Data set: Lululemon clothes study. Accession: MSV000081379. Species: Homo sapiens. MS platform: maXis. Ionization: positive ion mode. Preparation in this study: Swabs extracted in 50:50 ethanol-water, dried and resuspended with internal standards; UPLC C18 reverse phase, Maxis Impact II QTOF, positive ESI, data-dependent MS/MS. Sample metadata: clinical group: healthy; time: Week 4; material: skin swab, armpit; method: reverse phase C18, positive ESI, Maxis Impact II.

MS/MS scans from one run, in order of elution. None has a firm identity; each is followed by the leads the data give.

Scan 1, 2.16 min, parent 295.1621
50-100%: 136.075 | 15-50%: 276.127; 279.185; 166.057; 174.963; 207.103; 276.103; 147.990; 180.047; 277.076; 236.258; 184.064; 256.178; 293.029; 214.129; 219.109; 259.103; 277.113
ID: The ion is C15H23N2O4+. This scan alone may not settle the call. Some main peaks are unassigned, so the spectrum may be mixed.

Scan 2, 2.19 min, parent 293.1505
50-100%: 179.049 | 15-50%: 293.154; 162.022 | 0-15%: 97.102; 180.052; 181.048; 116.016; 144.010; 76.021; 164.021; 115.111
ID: [M+H]+ of C12H24N2O4S; probably S-(1-hydroxy-3-methylhexan-3-yl)-cysteinylglycine, CCCC(C)(CCO)SCC(N)C(=O)NCC(=O)O or a near isomer. (p = 0.73).
Possible structures for C12H24N2O4S [M+H]+ (probability): S-(1-hydroxy-3-methylhexan-3-yl)-cysteinylglycine, CCCC(C)(CCO)SCC(N)C(=O)NCC(=O)O 0.73 | other 0.27
Fragment ions: 97.102 = C7H13+ (loss of C5H12N2O4S) | 162.022 = C5H8NO3S+ (loss of C7H17NO) | 179.049 = C5H11N2O3S+ (loss of C7H14O) | 293.154 = C12H25N2O4S+ precursor

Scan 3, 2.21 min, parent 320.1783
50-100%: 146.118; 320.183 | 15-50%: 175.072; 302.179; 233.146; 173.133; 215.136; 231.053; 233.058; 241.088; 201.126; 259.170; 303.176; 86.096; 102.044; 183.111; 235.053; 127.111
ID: Ion C13H26N3O6+, likely [M+H]+ of C13H25N3O6; structure open. This scan alone may not settle the call. (p = 0.76).
Possible structures for C13H25N3O6 [M+H]+ (probability): COC(=O)C(CC(C)C)NC(=O)C(CO)NC(=O)C(N)CO (in silico) 0.14 | other 0.86
Fragment ions: 86.096 = C5H12N+ | 127.111 = C8H15O+ (loss of C5H11N3O5) | 146.118 = C7H16NO2+ (loss of C6H10N2O4) | 175.072 = C6H11N2O4+ (loss of C7H15NO2) | 183.111 = C9H15N2O2+ (loss of C4H11NO4) | 320.183 = C13H26N3O6+ precursor

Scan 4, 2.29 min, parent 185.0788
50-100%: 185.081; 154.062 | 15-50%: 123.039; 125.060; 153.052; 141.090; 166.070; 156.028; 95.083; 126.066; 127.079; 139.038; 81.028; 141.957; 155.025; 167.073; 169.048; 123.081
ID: The ion is C9H13O4+. This scan alone may not settle the call.

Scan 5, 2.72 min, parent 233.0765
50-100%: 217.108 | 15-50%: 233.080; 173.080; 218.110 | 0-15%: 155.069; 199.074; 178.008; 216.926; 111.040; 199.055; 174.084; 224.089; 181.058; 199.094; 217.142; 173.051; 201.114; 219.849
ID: Tentative composition C11H14NaO4+. This ion alone may not settle the call. Some main peaks are unassigned, so the spectrum may be mixed.

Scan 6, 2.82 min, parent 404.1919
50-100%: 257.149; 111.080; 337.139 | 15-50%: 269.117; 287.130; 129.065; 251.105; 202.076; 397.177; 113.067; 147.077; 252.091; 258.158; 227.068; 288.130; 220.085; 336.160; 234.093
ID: Not annotated.

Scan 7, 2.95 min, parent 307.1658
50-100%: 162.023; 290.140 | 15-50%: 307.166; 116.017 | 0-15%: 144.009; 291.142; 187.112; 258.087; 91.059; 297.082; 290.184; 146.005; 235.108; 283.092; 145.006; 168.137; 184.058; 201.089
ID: Tentative composition C13H27N2O4S+. This scan alone may not settle the call. (p = 0.70).
Fragment ions: 91.059 = C4H11S+ | 116.017 = C4H6NOS+ (loss of C9H21NO3) | 145.006 = C4H5N2O2S+ (loss of C9H22O2) | 162.023 = C5H8NO3S+ (loss of C8H19NO) | 168.137 = C10H18NO+ (loss of C3H9NO3S) | 201.089 = C8H13N2O4+ (loss of C5H14S) | 290.140 = C13H24NO4S+ (loss of NH3) | 307.166 = C13H27N2O4S+ precursor

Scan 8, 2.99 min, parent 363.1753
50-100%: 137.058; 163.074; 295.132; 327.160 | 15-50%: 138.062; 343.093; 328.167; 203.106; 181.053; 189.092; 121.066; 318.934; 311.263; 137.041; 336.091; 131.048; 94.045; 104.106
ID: The ion is C20H27O6+. This scan alone may not settle the call. Some main peaks are unassigned, so the spectrum may be mixed.
